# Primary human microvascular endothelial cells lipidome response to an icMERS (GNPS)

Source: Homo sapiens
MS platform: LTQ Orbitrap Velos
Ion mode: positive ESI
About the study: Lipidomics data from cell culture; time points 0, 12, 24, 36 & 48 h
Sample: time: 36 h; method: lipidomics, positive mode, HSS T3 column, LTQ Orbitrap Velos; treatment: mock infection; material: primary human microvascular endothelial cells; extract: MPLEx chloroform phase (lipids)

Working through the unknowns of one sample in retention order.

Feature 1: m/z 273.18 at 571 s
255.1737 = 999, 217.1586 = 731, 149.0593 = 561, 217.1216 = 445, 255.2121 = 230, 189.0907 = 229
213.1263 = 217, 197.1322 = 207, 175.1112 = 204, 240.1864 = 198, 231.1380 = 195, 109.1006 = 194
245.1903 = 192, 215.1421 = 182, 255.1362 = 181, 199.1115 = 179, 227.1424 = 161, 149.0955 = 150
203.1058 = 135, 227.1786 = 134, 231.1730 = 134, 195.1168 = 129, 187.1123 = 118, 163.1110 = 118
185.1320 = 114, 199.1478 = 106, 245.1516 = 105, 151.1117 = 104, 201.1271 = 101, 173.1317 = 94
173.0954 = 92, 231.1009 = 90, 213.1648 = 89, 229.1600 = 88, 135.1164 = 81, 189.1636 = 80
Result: Fragments with one fitting formula: 151.1117 C10H15O+, 135.1164 C10H15+, 109.1006 C8H13+.

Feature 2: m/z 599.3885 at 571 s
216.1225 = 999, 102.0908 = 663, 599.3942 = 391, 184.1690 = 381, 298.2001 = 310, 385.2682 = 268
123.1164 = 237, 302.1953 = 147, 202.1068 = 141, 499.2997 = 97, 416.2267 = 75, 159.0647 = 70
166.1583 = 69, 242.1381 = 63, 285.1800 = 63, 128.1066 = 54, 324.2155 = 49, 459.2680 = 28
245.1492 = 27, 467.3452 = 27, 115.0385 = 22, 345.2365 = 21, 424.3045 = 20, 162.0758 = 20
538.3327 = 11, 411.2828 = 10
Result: Fragments with one fitting formula: 166.1583 C11H20N+, 128.1066 C7H14NO+, 123.1164 C9H15+.

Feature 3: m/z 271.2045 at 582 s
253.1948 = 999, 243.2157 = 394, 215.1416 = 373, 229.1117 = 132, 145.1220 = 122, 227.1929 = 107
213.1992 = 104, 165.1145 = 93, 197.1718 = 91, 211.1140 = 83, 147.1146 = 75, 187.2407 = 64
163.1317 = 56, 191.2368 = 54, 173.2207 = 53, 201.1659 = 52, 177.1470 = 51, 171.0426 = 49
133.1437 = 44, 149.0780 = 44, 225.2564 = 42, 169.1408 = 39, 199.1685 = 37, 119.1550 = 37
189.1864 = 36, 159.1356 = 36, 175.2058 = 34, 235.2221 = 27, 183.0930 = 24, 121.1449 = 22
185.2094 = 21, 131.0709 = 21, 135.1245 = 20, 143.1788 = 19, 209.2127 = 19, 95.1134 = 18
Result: Unassigned.

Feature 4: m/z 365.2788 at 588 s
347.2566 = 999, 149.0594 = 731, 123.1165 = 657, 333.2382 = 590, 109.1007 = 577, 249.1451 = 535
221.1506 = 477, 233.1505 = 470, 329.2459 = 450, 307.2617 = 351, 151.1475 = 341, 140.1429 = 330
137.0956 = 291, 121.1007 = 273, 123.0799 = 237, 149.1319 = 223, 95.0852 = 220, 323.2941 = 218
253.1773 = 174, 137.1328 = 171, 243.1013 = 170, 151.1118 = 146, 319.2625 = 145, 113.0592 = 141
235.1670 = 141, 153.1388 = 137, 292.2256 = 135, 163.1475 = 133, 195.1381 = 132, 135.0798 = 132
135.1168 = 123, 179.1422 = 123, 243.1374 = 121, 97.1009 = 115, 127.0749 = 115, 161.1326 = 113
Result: Fragments with one fitting formula: 163.1475 C12H19+, 161.1326 C12H17+, 153.1388 C9H17N2+, 151.1475 C11H19+, 151.1118 C10H15O+, 149.1319 C11H17+, 140.1429 C9H18N+, 137.1328 C10H17+, 137.0956 C9H13O+, 135.1168 C10H15+, 127.0749 C7H11O2+, 123.1165 C9H15+, 123.0799 C8H11O+, 121.1007 C9H13+, 109.1007 C8H13+, 97.1009 C7H13+, 95.0852 C7H11+.

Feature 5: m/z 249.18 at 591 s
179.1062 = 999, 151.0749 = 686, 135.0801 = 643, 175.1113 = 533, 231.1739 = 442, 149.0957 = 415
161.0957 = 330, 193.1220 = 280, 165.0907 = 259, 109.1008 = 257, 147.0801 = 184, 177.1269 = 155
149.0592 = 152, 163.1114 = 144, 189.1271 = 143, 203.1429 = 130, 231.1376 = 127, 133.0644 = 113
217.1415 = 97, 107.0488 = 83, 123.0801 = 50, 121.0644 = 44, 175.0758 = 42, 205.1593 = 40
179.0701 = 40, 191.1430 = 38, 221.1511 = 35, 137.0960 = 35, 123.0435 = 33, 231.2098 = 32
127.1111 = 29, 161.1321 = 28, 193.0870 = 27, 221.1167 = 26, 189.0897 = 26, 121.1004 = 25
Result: Not annotated.

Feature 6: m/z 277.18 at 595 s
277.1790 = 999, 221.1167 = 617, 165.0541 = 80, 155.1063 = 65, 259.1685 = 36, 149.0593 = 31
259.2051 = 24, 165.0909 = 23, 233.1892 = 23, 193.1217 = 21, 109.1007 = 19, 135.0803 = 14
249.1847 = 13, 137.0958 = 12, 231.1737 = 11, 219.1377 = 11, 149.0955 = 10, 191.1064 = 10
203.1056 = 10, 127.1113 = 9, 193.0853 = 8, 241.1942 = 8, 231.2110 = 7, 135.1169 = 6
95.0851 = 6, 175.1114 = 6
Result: Fragments with one fitting formula: 155.1063 C9H15O2+.

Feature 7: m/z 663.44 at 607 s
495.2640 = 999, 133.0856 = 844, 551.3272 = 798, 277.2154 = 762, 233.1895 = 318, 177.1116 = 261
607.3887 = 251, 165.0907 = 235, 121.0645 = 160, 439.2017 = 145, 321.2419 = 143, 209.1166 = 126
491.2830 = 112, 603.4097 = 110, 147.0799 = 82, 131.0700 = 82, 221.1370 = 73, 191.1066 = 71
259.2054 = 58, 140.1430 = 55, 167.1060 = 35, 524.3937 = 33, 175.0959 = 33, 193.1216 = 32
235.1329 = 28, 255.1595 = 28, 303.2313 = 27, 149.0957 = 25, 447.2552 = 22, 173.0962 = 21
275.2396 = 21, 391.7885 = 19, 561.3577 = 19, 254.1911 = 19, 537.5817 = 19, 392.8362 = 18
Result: Fragments with one fitting formula: 140.1430 C9H18N+, 133.0856 C6H13O3+, 131.0700 C6H11O3+, 121.0645 C8H9O+.

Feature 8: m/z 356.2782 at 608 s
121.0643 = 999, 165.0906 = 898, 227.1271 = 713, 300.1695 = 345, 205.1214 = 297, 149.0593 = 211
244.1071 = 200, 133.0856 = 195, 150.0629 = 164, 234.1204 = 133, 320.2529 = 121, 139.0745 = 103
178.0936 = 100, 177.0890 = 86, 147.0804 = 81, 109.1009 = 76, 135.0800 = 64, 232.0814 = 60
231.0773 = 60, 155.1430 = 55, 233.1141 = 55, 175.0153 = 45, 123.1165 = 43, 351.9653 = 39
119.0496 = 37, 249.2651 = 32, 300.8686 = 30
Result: Fragments with one fitting formula: 155.1430 C10H19O+, 135.0800 C9H11O+, 133.0856 C6H13O3+, 121.0643 C8H9O+, 109.1009 C8H13+.

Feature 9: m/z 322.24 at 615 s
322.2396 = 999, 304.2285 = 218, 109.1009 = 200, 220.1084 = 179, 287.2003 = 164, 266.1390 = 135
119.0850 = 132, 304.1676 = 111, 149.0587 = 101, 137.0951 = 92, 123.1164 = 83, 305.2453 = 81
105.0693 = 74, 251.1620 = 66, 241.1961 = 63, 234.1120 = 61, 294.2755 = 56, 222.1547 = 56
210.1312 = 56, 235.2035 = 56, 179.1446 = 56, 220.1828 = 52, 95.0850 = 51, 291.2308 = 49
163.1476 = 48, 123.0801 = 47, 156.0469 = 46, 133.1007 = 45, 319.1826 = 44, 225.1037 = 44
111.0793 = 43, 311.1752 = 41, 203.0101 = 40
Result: Fragments with one fitting formula: 119.0850 C9H11+, 109.1009 C8H13+, 105.0693 C8H9+, 95.0850 C7H11+.

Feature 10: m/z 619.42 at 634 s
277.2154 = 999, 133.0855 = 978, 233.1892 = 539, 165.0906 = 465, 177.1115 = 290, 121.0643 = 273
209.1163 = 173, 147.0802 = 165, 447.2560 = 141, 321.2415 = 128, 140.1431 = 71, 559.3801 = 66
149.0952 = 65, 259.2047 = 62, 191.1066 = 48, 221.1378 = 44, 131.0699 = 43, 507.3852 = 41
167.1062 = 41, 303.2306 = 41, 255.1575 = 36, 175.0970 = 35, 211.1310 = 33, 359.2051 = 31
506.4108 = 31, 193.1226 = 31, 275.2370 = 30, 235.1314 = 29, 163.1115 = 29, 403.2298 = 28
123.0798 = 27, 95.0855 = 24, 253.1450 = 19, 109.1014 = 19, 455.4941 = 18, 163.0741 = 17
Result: Fragments with one fitting formula: 140.1431 C9H18N+, 133.0855 C6H13O3+, 121.0643 C8H9O+.

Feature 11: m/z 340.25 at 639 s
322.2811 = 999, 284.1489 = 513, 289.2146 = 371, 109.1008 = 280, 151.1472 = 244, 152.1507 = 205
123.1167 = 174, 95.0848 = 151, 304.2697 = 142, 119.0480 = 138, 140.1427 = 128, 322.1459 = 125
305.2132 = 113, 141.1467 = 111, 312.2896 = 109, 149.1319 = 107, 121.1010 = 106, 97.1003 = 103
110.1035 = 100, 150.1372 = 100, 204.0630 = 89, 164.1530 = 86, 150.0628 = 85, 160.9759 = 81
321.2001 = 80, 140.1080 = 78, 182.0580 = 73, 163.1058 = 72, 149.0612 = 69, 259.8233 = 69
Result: Fragments with one fitting formula: 151.1472 C11H19+, 149.1319 C11H17+, 140.1427 C9H18N+, 123.1167 C9H15+, 121.1010 C9H13+, 109.1008 C8H13+, 97.1003 C7H13+, 95.0848 C7H11+.

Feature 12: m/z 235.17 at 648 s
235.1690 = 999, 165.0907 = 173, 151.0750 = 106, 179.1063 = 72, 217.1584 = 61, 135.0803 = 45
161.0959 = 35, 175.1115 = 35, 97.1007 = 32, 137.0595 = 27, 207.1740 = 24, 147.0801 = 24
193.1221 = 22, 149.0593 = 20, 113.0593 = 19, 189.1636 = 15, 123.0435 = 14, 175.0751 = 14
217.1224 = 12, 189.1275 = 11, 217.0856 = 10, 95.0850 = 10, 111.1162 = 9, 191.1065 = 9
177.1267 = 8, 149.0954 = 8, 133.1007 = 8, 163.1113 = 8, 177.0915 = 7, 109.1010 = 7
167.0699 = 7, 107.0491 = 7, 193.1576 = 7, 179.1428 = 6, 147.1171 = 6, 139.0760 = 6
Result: Fragments with one fitting formula: 135.0803 C9H11O+, 113.0593 C6H9O2+, 111.1162 C8H15+, 97.1007 C7H13+, 95.0850 C7H11+.

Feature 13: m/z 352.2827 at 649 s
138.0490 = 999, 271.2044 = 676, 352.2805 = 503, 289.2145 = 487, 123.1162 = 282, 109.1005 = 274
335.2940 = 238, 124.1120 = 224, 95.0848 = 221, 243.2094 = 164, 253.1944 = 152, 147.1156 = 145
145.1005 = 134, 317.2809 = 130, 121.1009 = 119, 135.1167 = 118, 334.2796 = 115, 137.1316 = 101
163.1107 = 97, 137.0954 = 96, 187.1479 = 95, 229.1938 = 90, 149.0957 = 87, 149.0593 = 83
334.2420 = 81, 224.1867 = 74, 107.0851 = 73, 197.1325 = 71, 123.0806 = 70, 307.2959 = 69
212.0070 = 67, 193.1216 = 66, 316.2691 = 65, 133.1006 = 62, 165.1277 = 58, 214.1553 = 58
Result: Fragments with one fitting formula: 149.0957 C10H13O+, 145.1005 C11H13+, 137.1316 C10H17+, 135.1167 C10H15+, 133.1006 C10H13+, 124.1120 C8H14N+, 123.1162 C9H15+, 123.0806 C8H11O+, 121.1009 C9H13+, 109.1005 C8H13+, 107.0851 C8H11+, 95.0848 C7H11+.

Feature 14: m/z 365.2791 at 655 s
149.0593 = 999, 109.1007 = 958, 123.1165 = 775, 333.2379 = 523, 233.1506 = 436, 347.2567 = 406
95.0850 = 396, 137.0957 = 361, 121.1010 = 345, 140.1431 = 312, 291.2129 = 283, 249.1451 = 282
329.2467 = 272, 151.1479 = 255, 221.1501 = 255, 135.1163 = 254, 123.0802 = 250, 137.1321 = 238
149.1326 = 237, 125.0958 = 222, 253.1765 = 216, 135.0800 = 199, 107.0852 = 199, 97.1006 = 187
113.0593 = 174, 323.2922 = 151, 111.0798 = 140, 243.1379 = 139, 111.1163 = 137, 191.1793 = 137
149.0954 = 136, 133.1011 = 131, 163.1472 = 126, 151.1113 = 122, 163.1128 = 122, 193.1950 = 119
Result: Fragments with one fitting formula: 163.1472 C12H19+, 151.1479 C11H19+, 151.1113 C10H15O+, 149.1326 C11H17+, 140.1431 C9H18N+, 137.1321 C10H17+, 137.0957 C9H13O+, 135.1163 C10H15+, 135.0800 C9H11O+, 133.1011 C10H13+, 125.0958 C8H13O+, 123.1165 C9H15+, 123.0802 C8H11O+, 121.1010 C9H13+, 113.0593 C6H9O2+, 111.1163 C8H15+, 109.1007 C8H13+, 107.0852 C8H11+, 97.1006 C7H13+, 95.0850 C7H11+.

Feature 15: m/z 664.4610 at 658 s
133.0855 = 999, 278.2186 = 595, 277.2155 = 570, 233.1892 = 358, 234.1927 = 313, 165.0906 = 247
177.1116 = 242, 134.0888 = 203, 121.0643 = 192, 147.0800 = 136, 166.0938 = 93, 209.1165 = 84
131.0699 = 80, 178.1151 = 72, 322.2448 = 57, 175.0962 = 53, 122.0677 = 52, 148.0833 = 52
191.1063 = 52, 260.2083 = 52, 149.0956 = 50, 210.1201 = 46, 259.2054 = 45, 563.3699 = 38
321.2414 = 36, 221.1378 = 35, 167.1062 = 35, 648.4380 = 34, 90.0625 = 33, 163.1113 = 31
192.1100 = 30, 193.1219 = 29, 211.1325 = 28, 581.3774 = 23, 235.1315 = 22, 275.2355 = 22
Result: Fragments with one fitting formula: 149.0956 C10H13O+, 133.0855 C6H13O3+, 131.0699 C6H11O3+, 121.0643 C8H9O+.

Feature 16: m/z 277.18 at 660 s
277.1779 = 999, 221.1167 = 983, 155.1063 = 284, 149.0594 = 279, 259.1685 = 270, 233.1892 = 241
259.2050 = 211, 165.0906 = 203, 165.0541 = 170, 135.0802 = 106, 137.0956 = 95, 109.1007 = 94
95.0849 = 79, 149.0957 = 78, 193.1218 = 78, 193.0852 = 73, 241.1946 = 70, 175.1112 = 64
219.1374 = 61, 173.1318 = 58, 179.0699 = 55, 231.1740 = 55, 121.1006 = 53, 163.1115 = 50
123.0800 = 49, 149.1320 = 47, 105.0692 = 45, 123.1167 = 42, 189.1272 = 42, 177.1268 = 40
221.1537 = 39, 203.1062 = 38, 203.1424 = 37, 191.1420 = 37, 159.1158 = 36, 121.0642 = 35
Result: Fragments with one fitting formula: 173.1318 C13H17+, 163.1115 C11H15O+, 155.1063 C9H15O2+, 149.0957 C10H13O+, 137.0956 C9H13O+, 135.0802 C9H11O+, 123.0800 C8H11O+, 121.1006 C9H13+, 109.1007 C8H13+, 95.0849 C7H11+.
